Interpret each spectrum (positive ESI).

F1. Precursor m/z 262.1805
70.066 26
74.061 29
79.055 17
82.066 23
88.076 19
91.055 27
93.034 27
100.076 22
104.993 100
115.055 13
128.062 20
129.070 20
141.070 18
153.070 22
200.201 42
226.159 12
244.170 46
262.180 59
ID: Ion formula C16H24NO2+; adduct and structure open. (p = 0.96). Energy setting: 27.5.
Peak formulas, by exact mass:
  m/z 70.066 C4H8N+
  m/z 74.061 C3H8NO+
  m/z 79.055 C6H7+
  m/z 82.066 C5H8N+
  m/z 88.076 C4H10NO+
  m/z 91.055 C7H7+
  m/z 93.034 C6H5O+
  m/z 100.076 C5H10NO+
  m/z 115.055 C9H7+
  m/z 128.062 C10H8+•
  m/z 129.070 C10H9+
  m/z 141.070 C11H9+
  m/z 226.159 C16H20N+ (loss of 2 H2O)
  m/z 244.170 C16H22NO+ (loss of H2O)
  m/z 262.180 C16H24NO2+ (precursor)

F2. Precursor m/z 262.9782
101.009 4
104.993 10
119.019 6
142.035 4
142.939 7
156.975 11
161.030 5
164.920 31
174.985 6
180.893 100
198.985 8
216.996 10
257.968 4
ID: Likely inorganic or metal-containing ion. (p = 0.80). Energy setting: 27.5.

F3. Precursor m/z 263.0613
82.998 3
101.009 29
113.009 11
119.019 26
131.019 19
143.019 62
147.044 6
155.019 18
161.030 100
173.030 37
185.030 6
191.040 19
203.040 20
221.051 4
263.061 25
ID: Losses from the precursor: C2H4O2 to 203.040, C5H8O4 to 131.019, C6H10O5 to 101.009. Energy setting: 27.5.

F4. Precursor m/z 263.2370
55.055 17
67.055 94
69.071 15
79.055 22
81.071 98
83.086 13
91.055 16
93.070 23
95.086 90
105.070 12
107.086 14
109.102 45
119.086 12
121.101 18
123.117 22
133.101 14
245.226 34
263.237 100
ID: Ion formula C18H31O+; adduct and structure open. Class: Fatty Acyls. (p = 1.00). Energy setting: 27.5.
Peak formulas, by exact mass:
  m/z 55.055 C4H7+
  m/z 67.055 C5H7+
  m/z 69.071 C5H9+
  m/z 79.055 C6H7+
  m/z 81.071 C6H9+
  m/z 83.086 C6H11+
  m/z 91.055 C7H7+
  m/z 93.070 C7H9+
  m/z 95.086 C7H11+
  m/z 105.070 C8H9+
  m/z 107.086 C8H11+
  m/z 109.102 C8H13+
  m/z 119.086 C9H11+
  m/z 121.101 C9H13+
  m/z 123.117 C9H15+
  m/z 133.101 C10H13+
  m/z 245.226 C18H29+ (loss of H2O)
  m/z 263.237 C18H31O+ (precursor)

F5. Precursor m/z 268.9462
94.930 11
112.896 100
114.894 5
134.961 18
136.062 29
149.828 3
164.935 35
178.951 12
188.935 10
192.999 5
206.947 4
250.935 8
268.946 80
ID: Likely inorganic or metal-containing ion. (p = 0.80). Energy setting: 27.5.

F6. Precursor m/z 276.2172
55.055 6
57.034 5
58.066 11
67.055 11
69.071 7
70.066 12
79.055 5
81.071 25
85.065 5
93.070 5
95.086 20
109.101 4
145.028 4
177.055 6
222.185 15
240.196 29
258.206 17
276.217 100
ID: Likely formula C14H29NO4 ([M+H]+, ion C14H30NO4+). (p = 0.82). Energy setting: 27.5.
Peak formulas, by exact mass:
  m/z 55.055 C4H7+
  m/z 57.034 C3H5O+
  m/z 58.066 C3H8N+
  m/z 67.055 C5H7+
  m/z 69.071 C5H9+
  m/z 70.066 C4H8N+
  m/z 79.055 C6H7+
  m/z 81.071 C6H9+
  m/z 85.065 C5H9O+
  m/z 93.070 C7H9+
  m/z 95.086 C7H11+
  m/z 109.101 C8H13+
  m/z 222.185 C14H24NO+ (loss of 3 H2O)
  m/z 240.196 C14H26NO2+ (loss of 2 H2O)
  m/z 258.206 C14H28NO3+ (loss of H2O)
  m/z 276.217 C14H30NO4+ (precursor)

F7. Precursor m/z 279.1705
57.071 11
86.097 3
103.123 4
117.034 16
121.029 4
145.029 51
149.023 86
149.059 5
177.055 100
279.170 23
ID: Likely Feruloylcadaverine, COc1cc(C=CC(=O)NCCCCCN)ccc1O (C15H22N2O3, [M+H]+). (p = 0.70). Energy setting: 27.5.
Possible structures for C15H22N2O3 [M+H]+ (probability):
  Feruloylcadaverine, COc1cc(C=CC(=O)NCCCCCN)ccc1O, p=0.70
  none of these, p=0.30
Peak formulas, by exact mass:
  m/z 57.071 C4H9+
  m/z 117.034 C8H5O+
  m/z 145.029 C9H5O2+
  m/z 149.023 C8H5O3+
  m/z 149.059 C9H9O2+ from *C=Cc1ccc(O)c(OC)c1
  m/z 177.055 C10H9O3+ feruloyl acylium
  m/z 279.170 C15H23N2O3+ (precursor)

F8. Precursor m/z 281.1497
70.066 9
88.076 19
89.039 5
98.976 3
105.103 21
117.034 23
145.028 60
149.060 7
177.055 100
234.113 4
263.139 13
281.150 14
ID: [M+H]+ of C14H20N2O4; a weak lead is COc1cc(C=CC(=O)NCC(O)CCN)ccc1O or something close to it. (p = 0.51). Energy setting: 27.5.
Possible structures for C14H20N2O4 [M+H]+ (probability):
  COc1cc(C=CC(=O)NCC(O)CCN)ccc1O, p=0.37
  COc1cc(C=CC(O)=NCCC(O)CN)ccc1O, p=0.10
  none of these, p=0.53
Peak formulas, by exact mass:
  m/z 70.066 C4H8N+
  m/z 88.076 C4H10NO+
  m/z 89.039 C7H5+
  m/z 105.103 C4H13N2O+
  m/z 117.034 C8H5O+
  m/z 145.028 C9H5O2+
  m/z 149.060 C9H9O2+
  m/z 177.055 C10H9O3+
  m/z 234.113 C13H16NO3+ (loss of CH5NO)
  m/z 263.139 C14H19N2O3+ (loss of H2O)
  m/z 281.150 C14H21N2O4+ (precursor)

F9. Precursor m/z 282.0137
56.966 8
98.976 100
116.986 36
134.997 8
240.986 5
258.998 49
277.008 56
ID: Reads as calcium adduct ion (CaC6H12NO9+). (p = 0.74). Energy setting: 27.5.

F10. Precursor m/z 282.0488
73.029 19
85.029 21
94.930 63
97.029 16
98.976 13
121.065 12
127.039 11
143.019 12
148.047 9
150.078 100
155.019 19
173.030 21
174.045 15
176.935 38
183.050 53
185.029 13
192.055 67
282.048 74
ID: Small ions: 150.078 C6H8N5+, 127.039 C6H7O3+, 97.029 C5H5O2+. Energy setting: 27.5.

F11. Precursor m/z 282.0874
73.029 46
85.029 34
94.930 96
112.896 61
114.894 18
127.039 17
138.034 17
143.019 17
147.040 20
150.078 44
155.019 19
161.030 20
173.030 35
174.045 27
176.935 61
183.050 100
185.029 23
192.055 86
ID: Small ions: 150.078 C6H8N5+, 85.029 C4H5O2+. Energy setting: 27.5.

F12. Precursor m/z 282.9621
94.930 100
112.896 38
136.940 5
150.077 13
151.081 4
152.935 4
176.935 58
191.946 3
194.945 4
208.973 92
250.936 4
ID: Likely inorganic or metal-containing ion. (p = 0.65). Energy setting: 27.5.

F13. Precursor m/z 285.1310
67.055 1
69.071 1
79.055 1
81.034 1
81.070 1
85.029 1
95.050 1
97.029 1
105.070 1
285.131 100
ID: Tentative composition C12H22NaO6+. (p = 0.68). Energy setting: 27.5.
Peak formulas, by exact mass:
  m/z 67.055 C5H7+
  m/z 79.055 C6H7+
  m/z 81.034 C5H5O+
  m/z 81.070 C6H9+
  m/z 85.029 C4H5O2+
  m/z 95.050 C6H7O+
  m/z 97.029 C5H5O2+
  m/z 105.070 C8H9+
  m/z 285.131 C12H22NaO6+ (precursor)

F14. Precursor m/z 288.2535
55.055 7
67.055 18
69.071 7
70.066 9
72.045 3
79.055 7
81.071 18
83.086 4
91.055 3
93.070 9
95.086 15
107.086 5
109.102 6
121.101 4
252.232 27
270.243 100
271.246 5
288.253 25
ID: A weak lead: SPB 16:1;O3, C16H33NO3, [M+H]+. (p = 0.50). Energy setting: 27.5.
Peak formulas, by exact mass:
  m/z 55.055 C4H7+
  m/z 67.055 C5H7+
  m/z 69.071 C5H9+
  m/z 70.066 C4H8N+
  m/z 79.055 C6H7+
  m/z 81.071 C6H9+
  m/z 93.070 C7H9+
  m/z 95.086 C7H11+
  m/z 107.086 C8H11+
  m/z 109.102 C8H13+
  m/z 121.101 C9H13+
  m/z 252.232 C16H30NO+ (loss of 2 H2O)
  m/z 270.243 C16H32NO2+ (loss of H2O)
  m/z 288.253 C16H34NO3+ (precursor)

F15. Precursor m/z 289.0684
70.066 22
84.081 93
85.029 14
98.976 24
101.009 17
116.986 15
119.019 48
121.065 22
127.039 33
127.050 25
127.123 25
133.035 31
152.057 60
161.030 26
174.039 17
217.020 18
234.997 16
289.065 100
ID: Small ions: 127.050 C5H7N2O2+, 127.039 C6H7O3+, 121.065 C8H9O+, 85.029 C4H5O2+, 84.081 C5H10N+. Energy setting: 27.5.

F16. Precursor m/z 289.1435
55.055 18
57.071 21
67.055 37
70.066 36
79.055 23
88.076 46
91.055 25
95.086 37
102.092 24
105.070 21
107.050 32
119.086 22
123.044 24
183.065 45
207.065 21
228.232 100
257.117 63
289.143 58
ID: Losses from the precursor: CH4O to 257.117. Small ions: 123.044 C7H7O2+, 119.086 C9H11+, 107.050 C7H7O+, 105.070 C8H9+, 102.092 C5H12NO+, 95.086 C7H11+, 91.055 C7H7+, 88.076 C4H10NO+. Energy setting: 27.5.

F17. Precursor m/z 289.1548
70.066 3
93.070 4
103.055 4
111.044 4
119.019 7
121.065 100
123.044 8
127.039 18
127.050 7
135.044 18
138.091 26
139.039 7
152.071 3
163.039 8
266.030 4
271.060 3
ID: Formula candidates: C16H21N2O3+ (74% of fragment height). If right, neutral C16H20N2O3, [M+H]+. If C16H21N2O3+: fragments: 163.039 C9H7O3+, 139.039 C7H7O3+, 138.091 C8H12NO+, 135.044 C8H7O2+, 127.050 C5H7N2O2+, 127.039 C6H7O3+, 123.044 C7H7O2+, 121.065 C8H9O+, 111.044 C6H7O2+, 93.070 C7H9+. Energy setting: 27.5.

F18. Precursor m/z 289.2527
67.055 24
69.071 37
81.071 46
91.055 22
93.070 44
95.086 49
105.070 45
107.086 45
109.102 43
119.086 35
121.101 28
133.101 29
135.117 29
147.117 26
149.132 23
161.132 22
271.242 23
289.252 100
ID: Likely formula C20H34O2 ([M+H-H2O]+, ion C20H33O+). (p = 0.83). Energy setting: 27.5.
Peak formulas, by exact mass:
  m/z 67.055 C5H7+
  m/z 69.071 C5H9+
  m/z 81.071 C6H9+
  m/z 91.055 C7H7+
  m/z 93.070 C7H9+
  m/z 95.086 C7H11+
  m/z 105.070 C8H9+
  m/z 107.086 C8H11+
  m/z 109.102 C8H13+
  m/z 119.086 C9H11+
  m/z 121.101 C9H13+
  m/z 133.101 C10H13+
  m/z 135.117 C10H15+
  m/z 147.117 C11H15+
  m/z 149.132 C11H17+
  m/z 161.132 C12H17+
  m/z 271.242 C20H31+ (loss of H2O)
  m/z 289.252 C20H33O+ (precursor)

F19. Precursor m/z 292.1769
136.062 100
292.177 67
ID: Formula candidates: C14H22N5O2+ (73% of fragment height). If right, neutral C14H21N5O2, [M+H]+. Small ions: 136.062 C5H6N5+. Energy setting: 27.5.

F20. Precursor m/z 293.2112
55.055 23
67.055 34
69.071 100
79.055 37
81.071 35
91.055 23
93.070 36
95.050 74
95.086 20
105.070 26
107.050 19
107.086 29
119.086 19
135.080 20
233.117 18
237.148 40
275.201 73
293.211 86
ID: Likely formula C18H28O3 ([M+H]+, ion C18H29O3+). (p = 0.72). Energy setting: 27.5.
Peak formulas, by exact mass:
  m/z 55.055 C4H7+
  m/z 67.055 C5H7+
  m/z 69.071 C5H9+
  m/z 79.055 C6H7+
  m/z 81.071 C6H9+
  m/z 91.055 C7H7+
  m/z 93.070 C7H9+
  m/z 95.050 C6H7O+
  m/z 95.086 C7H11+
  m/z 105.070 C8H9+
  m/z 107.050 C7H7O+
  m/z 107.086 C8H11+
  m/z 119.086 C9H11+
  m/z 135.080 C9H11O+
  m/z 237.148 C14H21O3+ (loss of C4H8)
  m/z 275.201 C18H27O2+ (loss of H2O)
  m/z 293.211 C18H29O3+ (precursor)

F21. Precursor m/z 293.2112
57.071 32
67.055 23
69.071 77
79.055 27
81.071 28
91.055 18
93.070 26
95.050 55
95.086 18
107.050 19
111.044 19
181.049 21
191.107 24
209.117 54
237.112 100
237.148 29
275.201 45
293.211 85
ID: Ion formula C18H29O3+; adduct and structure open. (p = 1.00). Energy setting: 27.5.
Peak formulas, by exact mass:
  m/z 57.071 C4H9+
  m/z 67.055 C5H7+
  m/z 69.071 C5H9+
  m/z 79.055 C6H7+
  m/z 81.071 C6H9+
  m/z 91.055 C7H7+
  m/z 93.070 C7H9+
  m/z 95.050 C6H7O+
  m/z 95.086 C7H11+
  m/z 107.050 C7H7O+
  m/z 111.044 C6H7O2+
  m/z 191.107 C12H15O2+
  m/z 209.117 C12H17O3+ (loss of C6H12)
  m/z 237.148 C14H21O3+ (loss of C4H8)
  m/z 275.201 C18H27O2+ (loss of H2O)
  m/z 293.211 C18H29O3+ (precursor)

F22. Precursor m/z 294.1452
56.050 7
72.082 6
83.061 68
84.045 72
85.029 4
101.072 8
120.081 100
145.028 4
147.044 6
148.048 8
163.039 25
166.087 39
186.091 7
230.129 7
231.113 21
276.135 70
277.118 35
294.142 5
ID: [M+H]+ of C14H19N3O4; a weak lead is Gln-Phe, NC(=O)CCC(N)C(=O)NC(Cc1ccccc1)C(=O)O or something close to it. (p = 0.68). Energy setting: 27.5.
Possible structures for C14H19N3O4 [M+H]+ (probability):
  Gln-Phe, NC(=O)CCC(N)C(=O)NC(Cc1ccccc1)C(=O)O, p=0.68
  none of these, p=0.32
Peak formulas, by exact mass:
  m/z 56.050 C3H6N+
  m/z 72.082 C4H10N+
  m/z 83.061 C4H7N2+
  m/z 84.045 C4H6NO+
  m/z 85.029 C4H5O2+
  m/z 101.072 C4H9N2O+
  m/z 120.081 C8H10N+
  m/z 145.028 C9H5O2+
  m/z 147.044 C9H7O2+
  m/z 163.039 C9H7O3+
  m/z 166.087 C9H12NO2+
  m/z 186.091 C12H12NO+
  m/z 230.129 C13H16N3O+ (loss of CH2O2 + H2O)
  m/z 231.113 C13H15N2O2+ (loss of CH5NO2)
  m/z 276.135 C14H18N3O3+ (loss of H2O)
  m/z 277.118 C14H17N2O4+ (loss of NH3)

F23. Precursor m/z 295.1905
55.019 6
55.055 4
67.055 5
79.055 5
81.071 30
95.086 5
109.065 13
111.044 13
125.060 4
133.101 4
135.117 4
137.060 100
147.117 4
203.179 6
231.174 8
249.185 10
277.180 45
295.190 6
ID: Likely formula C17H26O4 ([M+H]+, ion C17H27O4+). (p = 0.83). Energy setting: 27.5.
Peak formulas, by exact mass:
  m/z 55.019 C3H3O+
  m/z 55.055 C4H7+
  m/z 67.055 C5H7+
  m/z 79.055 C6H7+
  m/z 81.071 C6H9+
  m/z 95.086 C7H11+
  m/z 109.065 C7H9O+
  m/z 111.044 C6H7O2+
  m/z 125.060 C7H9O2+
  m/z 133.101 C10H13+
  m/z 137.060 C8H9O2+
  m/z 147.117 C11H15+
  m/z 203.179 C15H23+ (loss of C2H4O4)
  m/z 231.174 C16H23O+ (loss of CH2O2 + H2O)
  m/z 249.185 C16H25O2+ (loss of CH2O2)
  m/z 277.180 C17H25O3+ (loss of H2O)
  m/z 295.190 C17H27O4+ (precursor)

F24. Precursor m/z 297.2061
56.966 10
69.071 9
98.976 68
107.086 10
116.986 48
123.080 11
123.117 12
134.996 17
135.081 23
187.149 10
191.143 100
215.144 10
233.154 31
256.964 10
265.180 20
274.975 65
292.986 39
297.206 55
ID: Likely formula C17H28O4 ([M+H]+, ion C17H29O4+). Energy setting: 27.5.

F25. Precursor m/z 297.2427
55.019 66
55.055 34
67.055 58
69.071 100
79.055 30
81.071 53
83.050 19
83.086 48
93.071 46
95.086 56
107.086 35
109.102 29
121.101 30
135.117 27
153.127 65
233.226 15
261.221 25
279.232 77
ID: Likely the lipid FA 18:2;O (C18H32O3, [M+H]+). (p = 0.89). Energy setting: 27.5.
Peak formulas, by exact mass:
  m/z 55.019 C3H3O+
  m/z 55.055 C4H7+
  m/z 67.055 C5H7+
  m/z 69.071 C5H9+
  m/z 79.055 C6H7+
  m/z 81.071 C6H9+
  m/z 83.050 C5H7O+
  m/z 83.086 C6H11+
  m/z 93.071 C7H9+
  m/z 95.086 C7H11+
  m/z 107.086 C8H11+
  m/z 109.102 C8H13+
  m/z 121.101 C9H13+
  m/z 135.117 C10H15+
  m/z 153.127 C10H17O+
  m/z 233.226 C17H29+ (loss of CH2O2 + H2O)
  m/z 261.221 C18H29O+ (loss of 2 H2O)
  m/z 279.232 C18H31O2+ (loss of H2O)

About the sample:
Source given for the study: Sagittaria trifolia
MS platform: Q Exactive
Study: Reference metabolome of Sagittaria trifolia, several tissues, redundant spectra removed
